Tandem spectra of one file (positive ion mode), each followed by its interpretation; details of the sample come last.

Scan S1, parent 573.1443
462.102 Th / 11 C15H21N5O10P+
444.090 Th / 5
348.069 Th / 19
309.035 Th / 4
244.093 Th / 5 C9H14N3O5+
226.082 Th / 5
136.062 Th / 91 C5H6N5+
129.102 Th / 4 C6H13N2O+
112.050 Th / 100 C4H6N3O+
97.028 Th / 73 C5H5O2+
84.081 Th / 8 C5H10N+
71.068 Th / 5
70.065 Th / 25 C4H8N+
69.034 Th / 4 C4H5O+
Assignment: Tentatively Nc1ccn(C2OC(CO)C(O)C2OP(=O)(O)OCC2OC(n3cnc4c(N)ncnc43)C(O)C2O)c(=O)n1 or a related isomer (C19H25N8O11P, [M+H]+). Confidence 0.53. RT = 1.1 min.
Structure candidates for C19H25N8O11P [M+H]+, most likely first: Nc1ccn(C2OC(COP(=O)(O)OC3C(CO)OC(n4cnc5c(N)ncnc54)C3O)C(O)C2O)c(=O)n1 0.30; Nc1ccn(C2OC(CO)C(O)C2OP(=O)(O)OCC2OC(n3cnc4c(N)ncnc43)C(O)C2O)c(=O)n1 0.14; CpA, Nc1ccn(C2OC(CO)C(OP(=O)(O)OCC3OC(n4cnc5c(N)ncnc54)C(O)C3O)C2O)c(=O)n1 0.12; Nc1ccn(C2OC(COP(=O)(O)OC3C(O)C(CO)OC3n3cnc4c(N)ncnc43)C(O)C2O)c(=O)n1 0.07; something else 0.37

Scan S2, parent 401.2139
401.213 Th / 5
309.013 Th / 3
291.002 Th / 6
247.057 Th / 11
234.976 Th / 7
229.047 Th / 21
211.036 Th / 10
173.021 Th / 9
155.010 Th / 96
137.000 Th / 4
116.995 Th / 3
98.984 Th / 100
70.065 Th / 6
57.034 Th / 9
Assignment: Composition C16H29N6O6+; not identified further. A better scan would help confirm this. RT = 1.2 min

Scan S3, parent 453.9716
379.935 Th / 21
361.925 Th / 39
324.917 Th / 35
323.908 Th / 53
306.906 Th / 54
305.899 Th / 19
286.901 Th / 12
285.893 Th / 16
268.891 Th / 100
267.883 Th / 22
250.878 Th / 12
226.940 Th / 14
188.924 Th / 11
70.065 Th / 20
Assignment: Likely inorganic or metal-containing ion. Confidence 0.65. RT = 1.3 min

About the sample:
Sample origin: Mus musculus
Mass spectrometer: Q Exactive
Extract: 70% methanol
Material: ileum
Title: BAAT knockout mouse metabolome
Keywords: Mouse, bile acid, BAAT
Repository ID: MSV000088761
